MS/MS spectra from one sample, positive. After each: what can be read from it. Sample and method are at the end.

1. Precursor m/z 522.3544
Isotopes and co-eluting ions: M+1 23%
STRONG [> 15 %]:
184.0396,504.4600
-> Ion formula probably C26H53NO7P+. A better scan would help confirm this. Observed at 90.1 min. Collision energy 35.

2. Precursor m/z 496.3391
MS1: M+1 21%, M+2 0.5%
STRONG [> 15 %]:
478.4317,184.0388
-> Ion formula probably C24H51NO7P+. A better scan would help confirm this. Much of the strong signal is not assigned to this ion. Observed at 90.1 min. Collision energy 35.

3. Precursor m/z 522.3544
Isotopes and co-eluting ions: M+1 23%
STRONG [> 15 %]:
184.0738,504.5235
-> Ion formula probably C26H53NO7P+. Class: Glycerophospholipids. A better scan would help confirm this. Observed at 90.1 min. Collision energy 35.
Peaks:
  m/z 184.0738 C5H15NO4P+

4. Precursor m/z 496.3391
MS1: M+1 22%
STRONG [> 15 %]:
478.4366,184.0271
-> Ion formula probably C24H51NO7P+. A better scan would help confirm this. Much of the strong signal is not assigned to this ion. Observed at 90.2 min. Collision energy 35.

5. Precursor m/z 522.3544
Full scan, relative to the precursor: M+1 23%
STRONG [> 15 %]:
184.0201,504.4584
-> Ion formula probably C26H53NO7P+. A better scan would help confirm this. Much of the strong signal is not assigned to this ion. Observed at 90.2 min. Collision energy 35.

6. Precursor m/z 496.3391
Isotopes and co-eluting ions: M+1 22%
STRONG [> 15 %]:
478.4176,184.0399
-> Ion formula probably C24H51NO7P+. A better scan would help confirm this. Much of the strong signal is not assigned to this ion. Observed at 90.2 min. Collision energy 35.

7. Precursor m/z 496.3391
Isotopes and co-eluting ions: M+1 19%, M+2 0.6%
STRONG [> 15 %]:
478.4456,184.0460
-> Ion formula probably C24H51NO7P+. Much of the strong signal is not assigned to this ion. Observed at 90.2 min. Collision energy 35.

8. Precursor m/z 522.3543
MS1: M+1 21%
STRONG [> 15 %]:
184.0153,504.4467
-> Ion formula probably C26H53NO7P+. A better scan would help confirm this. Observed at 90.2 min. Collision energy 35.
Peaks:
  m/z 184.0153 C7H7NO3P+

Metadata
Listed for the study as a whole: Petroselinum crispum, blank sample
Instrument: LTQ-FT (Thermo Fisher Scientific)
Sample: tissue: root; organism: Petroselinum crispum; treatment: cultivation shelf grown, 34S labeled; cultivar: Paramount
Project: LC-MS analysis of parsley
Accession: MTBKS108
